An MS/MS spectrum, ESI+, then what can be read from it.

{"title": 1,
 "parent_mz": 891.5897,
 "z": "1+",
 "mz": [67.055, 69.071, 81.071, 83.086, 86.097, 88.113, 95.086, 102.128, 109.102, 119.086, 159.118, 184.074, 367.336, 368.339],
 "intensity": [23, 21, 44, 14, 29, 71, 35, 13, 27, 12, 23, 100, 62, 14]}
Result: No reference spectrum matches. No formula scored well. Fragments with one fitting formula: 159.118 C12H15+, 109.102 C8H13+, 102.128 C6H16N+, 95.086 C7H11+, 88.113 C5H14N+, 86.097 C5H12N+, 83.086 C6H11+, 81.071 C6H9+, 69.071 C5H9+, 67.055 C5H7+. tR 14.7 min.

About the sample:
Organism: Homo sapiens
Acquired on: Q-Exactive
Study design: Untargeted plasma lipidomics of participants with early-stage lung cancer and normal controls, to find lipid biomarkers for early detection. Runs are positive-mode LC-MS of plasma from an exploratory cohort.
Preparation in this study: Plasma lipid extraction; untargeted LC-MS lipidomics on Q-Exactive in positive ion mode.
Method: positive mode LC-MS, Q-Exactive
Clinical group: normal control
Material: plasma
Study: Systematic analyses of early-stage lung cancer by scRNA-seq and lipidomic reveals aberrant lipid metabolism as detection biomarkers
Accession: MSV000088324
